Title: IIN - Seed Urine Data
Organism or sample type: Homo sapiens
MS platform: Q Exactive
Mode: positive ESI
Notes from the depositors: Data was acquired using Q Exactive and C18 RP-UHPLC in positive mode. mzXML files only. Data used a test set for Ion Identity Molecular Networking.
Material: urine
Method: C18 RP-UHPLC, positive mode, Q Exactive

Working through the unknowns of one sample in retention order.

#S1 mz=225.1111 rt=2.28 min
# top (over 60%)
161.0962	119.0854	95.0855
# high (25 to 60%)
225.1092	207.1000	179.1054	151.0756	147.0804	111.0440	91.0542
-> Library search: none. No formula scored well. Mass differences fit H2O to 207.1000, CH2O2 to 179.1054, CH2O2 + H2O to 161.0962. Low-mass fragments fit 151.0756 C9H11O2+, 119.0854 C9H11+, 111.0440 C6H7O2+, 95.0855 C7H11+, 91.0542 C7H7+.

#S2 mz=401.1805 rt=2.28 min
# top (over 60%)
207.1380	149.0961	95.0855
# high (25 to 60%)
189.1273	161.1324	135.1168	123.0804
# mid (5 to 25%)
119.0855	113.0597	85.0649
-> C19H29O9+; most likely C19H28O9 as [M+H]+. No structure assigned. Confidence 0.85.
Peak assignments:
  85.0649 C5H9O+
  95.0855 C7H11+
  113.0597 C6H9O2+
  119.0855 C9H11+
  123.0804 C8H11O+
  135.1168 C10H15+
  149.0961 C10H13O+
  161.1324 C12H17+
  189.1273 C13H17O+
  207.1380 C13H19O2+

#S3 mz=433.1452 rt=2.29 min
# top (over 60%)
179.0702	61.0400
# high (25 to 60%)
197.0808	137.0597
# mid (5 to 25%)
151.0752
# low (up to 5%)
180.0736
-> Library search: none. Candidate ion formulas, none certain: C17H25N2O11+ 0.74. The first would be C17H24N2O11 as [M+H]+. If C17H25N2O11+: assigned ions: 197.0808 C10H13O4+, 179.0702 C10H11O3+, 151.0752 C9H11O2+, 137.0597 C8H9O2+.

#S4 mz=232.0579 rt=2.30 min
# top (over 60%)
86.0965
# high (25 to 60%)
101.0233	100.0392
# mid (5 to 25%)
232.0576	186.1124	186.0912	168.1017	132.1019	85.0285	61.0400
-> The ion is C10H11NNaO4+. Another ion of the same compound would help confirm this. Much of the strong signal is not assigned to this ion.

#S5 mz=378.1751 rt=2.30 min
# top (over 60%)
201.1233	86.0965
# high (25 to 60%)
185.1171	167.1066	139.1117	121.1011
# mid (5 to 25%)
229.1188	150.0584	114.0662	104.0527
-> The ion is C16H28NO9+. Confidence 1.00.
Peak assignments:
  121.1011 C9H13+
  139.1117 C9H15O+
  167.1066 C10H15O2+
  185.1171 C10H17O3+

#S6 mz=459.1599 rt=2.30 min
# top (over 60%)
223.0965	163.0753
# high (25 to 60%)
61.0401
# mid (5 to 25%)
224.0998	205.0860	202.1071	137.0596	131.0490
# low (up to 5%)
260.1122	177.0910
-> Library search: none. Candidate ion formulas, none certain: C19H27N2O11+ 0.79. The first would be C19H26N2O11 as [M+H]+. If C19H27N2O11+: fragment formulas: 260.1122 C11H18NO6+, 223.0965 C12H15O4+, 205.0860 C12H13O3+, 202.1071 C9H16NO4+, 177.0910 C11H13O2+, 163.0753 C10H11O2+, 137.0596 C8H9O2+, 131.0490 C9H7O+.

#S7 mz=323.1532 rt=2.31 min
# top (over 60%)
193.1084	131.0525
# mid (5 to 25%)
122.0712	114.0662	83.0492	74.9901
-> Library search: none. Candidate ion formulas, none certain: C15H23N4O2S+ 0.77. The first would be C15H22N4O2S as [M+H]+. If C15H23N4O2S+: main product ions: 193.1084 C9H13N4O+, 131.0525 C6H11OS+, 122.0712 C6H8N3+, 114.0662 C4H8N3O+, 83.0492 C5H7O+, 74.9901 C2H3OS+.

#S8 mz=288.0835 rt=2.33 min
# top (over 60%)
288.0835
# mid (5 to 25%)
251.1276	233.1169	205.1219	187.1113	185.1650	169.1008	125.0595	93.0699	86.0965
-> Best ion formula, uncertain: C13H15NNaO5+. Confidence 0.83.
Peak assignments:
  86.0965 C5H12N+
  93.0699 C7H9+
  125.0595 C7H9O2+
  288.0835 C13H15NNaO5+ (precursor)

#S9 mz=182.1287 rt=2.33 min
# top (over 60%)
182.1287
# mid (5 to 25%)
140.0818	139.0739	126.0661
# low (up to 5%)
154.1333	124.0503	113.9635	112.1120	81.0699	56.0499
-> C9H16N3O+; most likely C9H15N3O as [M+H]+. No structure assigned. Confidence 0.89.
Peak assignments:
  81.0699 C6H9+
  112.1120 C7H14N+
  124.0503 C5H6N3O+
  126.0661 C5H8N3O+
  139.0739 C6H9N3O+•
  140.0818 C6H10N3O+
  154.1333 C8H16N3+
  182.1287 C9H16N3O+ (precursor)

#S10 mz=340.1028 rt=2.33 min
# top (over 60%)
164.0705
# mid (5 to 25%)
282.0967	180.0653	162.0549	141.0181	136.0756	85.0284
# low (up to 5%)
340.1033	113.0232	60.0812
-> C15H18NO8+; most likely C15H17NO8 as [M+H]+. No structure assigned. Likely class: Organooxygen compounds. Confidence 0.76.
Peak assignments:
  60.0812 C3H10N+
  85.0284 C4H5O2+
  113.0232 C5H5O3+
  136.0756 C8H10NO+
  141.0181 C6H5O4+
  162.0549 C9H8NO2+
  164.0705 C9H10NO2+
  180.0653 C9H10NO3+
  282.0967 C13H16NO6+
  340.1033 C15H18NO8+ (precursor)
Chance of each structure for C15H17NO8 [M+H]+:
  C=CC(=O)Nc1ccc(OC2OC(C(=O)O)C(O)C(O)C2O)cc1: 0.05
  6-Hydroxy-5-methoxyindole glucuronide, COc1cc2cc[nH]c2cc1OC1OC(C(=O)O)C(O)C(O)C1O: 0.05
  5-Hydroxy-6-methoxyindole glucuronide, COc1cc2[nH]ccc2cc1OC1OC(C(=O)O)C(O)C(O)C1O: 0.04
  not listed: 0.86

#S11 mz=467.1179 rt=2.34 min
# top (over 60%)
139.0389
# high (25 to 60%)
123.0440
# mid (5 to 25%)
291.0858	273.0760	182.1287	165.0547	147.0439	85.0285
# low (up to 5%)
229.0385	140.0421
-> Tentatively Epicatechin-7-glucuronide, O=C(O)C1OC(Oc2cc(O)c3c(c2)OC(c2ccc(O)c(O)c2)C(O)C3)C(O)C(O)C1O or a related isomer (C21H22O12, [M+H]+). Confidence 0.51.
Peak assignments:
  85.0285 C4H5O2+
  123.0440 C7H7O2+
  139.0389 C7H7O3+
  147.0439 C9H7O2+
  165.0547 C9H9O3+
  273.0760 C15H13O5+
  291.0858 C15H15O6+

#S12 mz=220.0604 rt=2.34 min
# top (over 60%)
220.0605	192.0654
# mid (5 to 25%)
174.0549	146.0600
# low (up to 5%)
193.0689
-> Tentatively 4-hydroxy-8-methoxyquinoline-2-carboxylic acid, COc1cccc2c(O)cc(C(=O)O)nc12 (C11H9NO4, [M+H]+). Likely class: Quinolines and derivatives. Confidence 0.56.
Peak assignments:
  146.0600 C9H8NO+
  174.0549 C10H8NO2+
  192.0654 C10H10NO3+
  220.0605 C11H10NO4+ (precursor)
Chance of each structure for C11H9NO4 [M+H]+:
  4-hydroxy-8-methoxyquinoline-2-carboxylic acid, COc1cccc2c(O)cc(C(=O)O)nc12: 0.56
  not listed: 0.44

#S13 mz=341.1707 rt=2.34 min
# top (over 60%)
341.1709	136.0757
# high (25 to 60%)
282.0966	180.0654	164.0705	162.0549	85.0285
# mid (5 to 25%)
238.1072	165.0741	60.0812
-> Best ion formula, uncertain: C16H25N2O6+. Confidence 0.66.
Peak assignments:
  60.0812 C3H10N+
  85.0285 C4H5O2+
  136.0757 C8H10NO+
  162.0549 C9H8NO2+
  164.0705 C9H10NO2+
  180.0654 C9H10NO3+
  238.1072 C12H16NO4+
  282.0966 C13H16NO6+
  341.1709 C16H25N2O6+ (precursor)

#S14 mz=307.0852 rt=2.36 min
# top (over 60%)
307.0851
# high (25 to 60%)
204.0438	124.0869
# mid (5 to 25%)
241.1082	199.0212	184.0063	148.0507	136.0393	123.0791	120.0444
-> [M+H]+ of C13H14N4O3S, probably Cc1cc(C)nc(NS(=O)(=O)c2ccc(NC=O)cc2)n1. Confidence 0.71.
Peak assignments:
  120.0444 C7H6NO+ (*c1ccc(NC=O)cc1)
  123.0791 C6H9N3+•
  124.0869 C6H10N3+ (*Nc1nc(C)cc(C)n1)
  136.0393 C7H6NO2+
  148.0507 C7H6N3O+
  184.0063 C7H6NO3S+ (*S(=O)(=O)c1ccc(NC=O)cc1)
  204.0438 C6H10N3O3S+
  241.1082 C13H13N4O+
  307.0851 C13H15N4O3S+ (precursor)
Chance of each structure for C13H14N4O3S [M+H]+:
  Cc1cc(C)nc(NS(=O)(=O)c2ccc(NC=O)cc2)n1: 0.71
  not listed: 0.29

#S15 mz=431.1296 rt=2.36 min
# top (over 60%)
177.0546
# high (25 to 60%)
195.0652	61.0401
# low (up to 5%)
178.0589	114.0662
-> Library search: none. Candidate ion formulas, none certain: C17H23N2O11+ 0.65. The first would be C17H22N2O11 as [M+H]+. If C17H23N2O11+: fragment formulas: 195.0652 C10H11O4+, 177.0546 C10H9O3+.

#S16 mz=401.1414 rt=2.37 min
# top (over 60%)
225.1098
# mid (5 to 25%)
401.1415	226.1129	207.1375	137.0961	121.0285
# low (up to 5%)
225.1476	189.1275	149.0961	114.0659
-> C16H26NaO10+; most likely C16H26O10 as [M+Na]+. No structure assigned. Another ion of the same compound would help confirm this. Confidence 0.84.
Peak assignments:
  121.0285 C7H5O2+
  137.0961 C9H13O+
  149.0961 C10H13O+
  189.1275 C13H17O+
  207.1375 C13H19O2+
  225.1098 C10H18NaO4+
  225.1476 C13H21O3+
  401.1415 C16H26NaO10+ (precursor)

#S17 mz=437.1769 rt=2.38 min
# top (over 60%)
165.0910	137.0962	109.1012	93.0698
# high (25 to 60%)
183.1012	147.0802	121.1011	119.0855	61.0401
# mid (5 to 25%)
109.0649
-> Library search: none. Candidate ion formulas, none certain: C17H29N2O11+ 0.60; C18H33N2O6S2+ 0.08. The first would be C17H28N2O11 as [M+H]+. If C17H29N2O11+: fragments: 183.1012 C10H15O3+, 165.0910 C10H13O2+, 147.0802 C10H11O+, 137.0962 C9H13O+, 121.1011 C9H13+, 119.0855 C9H11+, 109.1012 C8H13+, 109.0649 C7H9O+, 93.0698 C7H9+.

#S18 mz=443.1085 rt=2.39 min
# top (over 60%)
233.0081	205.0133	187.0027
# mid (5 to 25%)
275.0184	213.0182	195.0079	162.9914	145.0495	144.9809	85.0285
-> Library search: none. Candidate ion formulas, none certain: C13H25N4O9P2+ 0.10. Low-mass fragments fit 85.0285 C4H5O2+.

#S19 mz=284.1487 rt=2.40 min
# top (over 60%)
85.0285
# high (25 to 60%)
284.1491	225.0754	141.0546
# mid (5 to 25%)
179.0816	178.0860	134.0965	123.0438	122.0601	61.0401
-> Best ion formula, uncertain: C14H22NO5+. This spectrum alone may not be enough to confirm it. Confidence 0.51.
Peak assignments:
  85.0285 C4H5O2+
  122.0601 C7H8NO+
  123.0438 C7H7O2+
  134.0965 C9H12N+
  141.0546 C7H9O3+
  178.0860 C10H12NO2+
  225.0754 C11H13O5+
  284.1491 C14H22NO5+ (precursor)

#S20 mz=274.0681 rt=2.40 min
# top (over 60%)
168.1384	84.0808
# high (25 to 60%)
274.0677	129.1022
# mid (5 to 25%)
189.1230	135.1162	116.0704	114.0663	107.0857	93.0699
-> Best ion formula, uncertain: C12H13NNaO5+.

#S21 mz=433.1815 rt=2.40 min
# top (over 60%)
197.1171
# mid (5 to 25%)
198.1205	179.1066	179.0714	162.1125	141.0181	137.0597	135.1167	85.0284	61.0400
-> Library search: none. Candidate ion formulas, none certain: C18H29N2O10+ 0.59. If C18H29N2O10+: peaks explained: 197.1171 C11H17O3+, 179.1066 C11H15O2+, 162.1125 C7H16NO3+, 141.0181 C6H5O4+, 137.0597 C8H9O2+, 135.1167 C10H15+, 85.0284 C4H5O2+.

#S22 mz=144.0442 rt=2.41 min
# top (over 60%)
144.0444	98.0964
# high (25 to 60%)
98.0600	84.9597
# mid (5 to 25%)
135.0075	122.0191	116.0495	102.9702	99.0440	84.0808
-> Best ion formula, uncertain: C9H6NO+. This scan alone may not settle the call.

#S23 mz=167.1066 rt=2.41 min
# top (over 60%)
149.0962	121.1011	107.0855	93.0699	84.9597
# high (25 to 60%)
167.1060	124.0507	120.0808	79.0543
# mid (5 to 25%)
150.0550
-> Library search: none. Candidate ion formulas, none certain: C10H15O2+ 0.87. If C10H15O2+: assigned ions: 149.0962 C10H13O+, 121.1011 C9H13+, 107.0855 C8H11+, 93.0699 C7H9+, 79.0543 C6H7+. Mass differences fit H2O to 149.0962, CH2O2 to 121.1011, C2H4O2 to 107.0855.

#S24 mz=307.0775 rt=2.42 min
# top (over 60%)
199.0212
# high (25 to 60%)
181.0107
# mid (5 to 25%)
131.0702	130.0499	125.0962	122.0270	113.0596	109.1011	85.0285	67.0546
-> C13H16NaO7+; most likely C13H16O7 as [M+Na]+. No structure assigned. This scan alone may not settle the call. Confidence 0.71.
Peak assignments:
  67.0546 C5H7+
  85.0285 C4H5O2+
  109.1011 C8H13+
  113.0596 C6H9O2+
  125.0962 C8H13O+
  131.0702 C6H11O3+
  181.0107 C6H6NaO5+
  199.0212 C6H8NaO6+
Chance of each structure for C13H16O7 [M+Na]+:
  P-cresol glucuronide, Cc1ccc(OC2OC(C(=O)O)C(O)C(O)C2O)cc1: 0.12
  not listed: 0.88

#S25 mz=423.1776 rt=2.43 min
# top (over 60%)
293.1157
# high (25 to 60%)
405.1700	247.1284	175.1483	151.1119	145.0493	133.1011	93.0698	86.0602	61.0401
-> Tentatively CC(C)(CO)C(O)C(=O)NCCC(=O)NCCSC(=O)CC(O)CCC(=O)O (C17H30N2O8S, [M+H]+). This scan alone may not settle the call. Confidence 0.56.
Peak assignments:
  86.0602 C4H8NO+
  93.0698 C7H9+
  133.1011 C10H13+
  145.0493 C6H9O4+
  151.1119 C10H15O+
  175.1483 C13H19+
  247.1284 C10H19N2O5+
  293.1157 C11H21N2O5S+
  405.1700 C17H29N2O7S+
Chance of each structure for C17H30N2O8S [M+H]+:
  CC(C)(CO)C(O)C(=O)NCCC(=O)NCCSC(=O)CC(O)CCC(=O)O: 0.56
  not listed: 0.44

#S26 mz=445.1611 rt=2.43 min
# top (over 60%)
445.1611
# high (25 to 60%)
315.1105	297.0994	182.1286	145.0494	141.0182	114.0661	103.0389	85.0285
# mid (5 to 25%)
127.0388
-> Tentatively CC(C)(CO)C(O)C(=O)NCCC(=O)NCCSC(=O)CC(O)CCC(=O)O (C17H30N2O8S, [M+Na]+). Another ion of the same compound would help confirm this. Confidence 0.54.
Peak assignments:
  85.0285 C4H5O2+
  103.0389 C4H7O3+
  127.0388 C6H7O3+
  141.0182 C6H5O4+
  145.0494 C6H9O4+
  297.0994 C11H21O7S+
  315.1105 C11H23O8S+
  445.1611 C17H30N2NaO8S+ (precursor)

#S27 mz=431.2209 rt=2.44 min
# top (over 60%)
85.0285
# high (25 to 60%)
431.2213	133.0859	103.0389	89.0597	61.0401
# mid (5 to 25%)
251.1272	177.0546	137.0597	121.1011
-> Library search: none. Candidate ion formulas, none certain: C20H35N2O6S+ 0.17. Low-mass fragments fit 133.0859 C6H13O3+, 121.1011 C9H13+, 103.0389 C4H7O3+, 89.0597 C4H9O2+, 85.0285 C4H5O2+.

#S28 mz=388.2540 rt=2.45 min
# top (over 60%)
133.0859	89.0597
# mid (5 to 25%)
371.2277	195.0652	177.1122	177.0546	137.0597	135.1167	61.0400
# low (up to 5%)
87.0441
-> [M+NH4]+ of C16H34O9, probably Octaethylene glycol, OCCOCCOCCOCCOCCOCCOCCOCCO. Likely class: Organooxygen compounds. Confidence 0.87.
Peak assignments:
  89.0597 C4H9O2+ (*CCOCCO)
  133.0859 C6H13O3+ (*CCOCCOCCO)
  135.1167 C10H15+
  137.0597 C8H9O2+
  177.0546 C10H9O3+
  177.1122 C8H17O4+ (*CCOCCOCCOCCO)
  195.0652 C10H11O4+
  371.2277 C16H35O9+
Chance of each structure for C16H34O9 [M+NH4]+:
  Octaethylene glycol, OCCOCCOCCOCCOCCOCCOCCOCCO: 0.87
  not listed: 0.13

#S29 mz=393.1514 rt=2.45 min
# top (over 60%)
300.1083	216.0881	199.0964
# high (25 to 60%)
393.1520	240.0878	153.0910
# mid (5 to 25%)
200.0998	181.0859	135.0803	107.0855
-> Tentatively COC(=O)NC(C(=O)OC)C(O)Cc1c(C)nc2n(C)c3nc[nH]c3c(=O)n12 (C16H20N6O6, [M+H]+). This scan alone may not settle the call. Confidence 0.60.
Peak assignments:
  107.0855 C8H11+
  135.0803 C9H11O+
  153.0910 C9H13O2+
  181.0859 C10H13O3+
  199.0964 C10H15O4+
  216.0881 C10H10N5O+
  240.0878 C12H10N5O+
  300.1083 C14H14N5O3+
  393.1520 C16H21N6O6+ (precursor)
Chance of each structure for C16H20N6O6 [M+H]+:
  COC(=O)NC(C(=O)OC)C(O)Cc1c(C)nc2n(C)c3nc[nH]c3c(=O)n12: 0.60
  not listed: 0.40

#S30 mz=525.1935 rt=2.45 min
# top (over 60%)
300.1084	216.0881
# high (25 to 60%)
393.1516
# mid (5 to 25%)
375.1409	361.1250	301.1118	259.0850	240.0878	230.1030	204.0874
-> Tentatively COC(=O)NC(C(=O)OC)C(O)Cc1c(C)nc2n(C)c3c(ncn3C3OC(CO)C(O)C3O)c(=O)n12 (C21H28N6O10, [M+H]+). Confidence 0.59.
Peak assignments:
  216.0881 C10H10N5O+
  240.0878 C12H10N5O+
  393.1516 C16H21N6O6+
Chance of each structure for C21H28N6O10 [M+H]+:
  COC(=O)NC(C(=O)OC)C(O)Cc1c(C)nc2n(C)c3c(ncn3C3OC(CO)C(O)C3O)c(=O)n12: 0.59
  not listed: 0.41

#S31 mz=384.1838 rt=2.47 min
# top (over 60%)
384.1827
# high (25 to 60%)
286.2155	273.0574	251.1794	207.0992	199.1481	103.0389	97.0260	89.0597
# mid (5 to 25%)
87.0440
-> Best ion formula, uncertain: C19H30NO5S+. Confidence 0.67.
Peak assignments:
  87.0440 C4H7O2+
  103.0389 C4H7O3+
  199.1481 C15H19+
  286.2155 C19H28NO+
  384.1827 C19H30NO5S+ (precursor)
Chance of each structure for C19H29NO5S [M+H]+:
  CC12CCC3C(C(O)C=C4CC(OS(N)(=O)=O)CCC43C)C1CCC2=O: 0.26
  not listed: 0.74

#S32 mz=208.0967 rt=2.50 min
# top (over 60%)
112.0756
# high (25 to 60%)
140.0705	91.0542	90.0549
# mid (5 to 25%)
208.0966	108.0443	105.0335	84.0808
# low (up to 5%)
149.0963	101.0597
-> [M+H]+ of C11H13NO3, probably 1-[2-(furan-2-yl)-2-oxoethyl]piperidin-2-one, O=C(CN1CCCCC1=O)c1ccco1. Confidence 0.72.
Peak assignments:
  84.0808 C5H10N+ tetrahydropyridinium (piperidine type)
  90.0549 C3H8NO2+
  91.0542 C7H7+
  101.0597 C5H9O2+
  105.0335 C7H5O+
  108.0443 C6H6NO+
  112.0756 C6H10NO+ (*CN1CCCCC1=O)
  140.0705 C7H10NO2+ (*C(=O)CN1CCCCC1=O)
  149.0963 C10H13O+
  208.0966 C11H14NO3+ (precursor)
Chance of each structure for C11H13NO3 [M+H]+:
  1-[2-(furan-2-yl)-2-oxoethyl]piperidin-2-one, O=C(CN1CCCCC1=O)c1ccco1: 0.72
  1-[2-(furan-2-yl)-2-oxoethyl]-4-methylpyrrolidin-2-one, CC1CC(=O)N(CC(=O)c2ccco2)C1: 0.04
  not listed: 0.24

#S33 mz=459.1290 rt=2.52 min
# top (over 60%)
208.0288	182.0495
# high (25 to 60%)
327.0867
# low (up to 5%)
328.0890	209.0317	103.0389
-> [M+H]+ of C16H22N6O8S, probably CSc1nc(NC(=O)NC(C(=O)O)C(C)O)c2ncn(C3OC(CO)C(O)C3O)c2n1. Likely class: Purine nucleosides. Confidence 0.74.
Peak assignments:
  182.0495 C6H8N5S+
  208.0288 C7H6N5OS+
  327.0867 C11H15N6O4S+ (*n1cnc2c(NC(=O)NC(C(=O)O)C(C)O)nc(SC)nc21)
Chance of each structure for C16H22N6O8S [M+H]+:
  CSc1nc(NC(=O)NC(C(=O)O)C(C)O)c2ncn(C3OC(CO)C(O)C3O)c2n1: 0.74
  not listed: 0.26

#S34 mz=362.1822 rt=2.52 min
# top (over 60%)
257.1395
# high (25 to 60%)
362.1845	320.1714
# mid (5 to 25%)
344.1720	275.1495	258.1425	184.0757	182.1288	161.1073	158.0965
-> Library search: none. Candidate ion formulas, none certain: C17H24N5O4+ 0.85. The first would be C17H23N5O4 as [M+H]+. If C17H24N5O4+: main product ions: 344.1720 C17H22N5O3+, 320.1714 C15H22N5O3+, 275.1495 C14H19N4O2+, 257.1395 C14H17N4O+, 184.0757 C12H10NO+, 182.1288 C9H16N3O+, 161.1073 C10H13N2+, 158.0965 C11H12N+. Mass differences fit C2H2O to 320.1714.
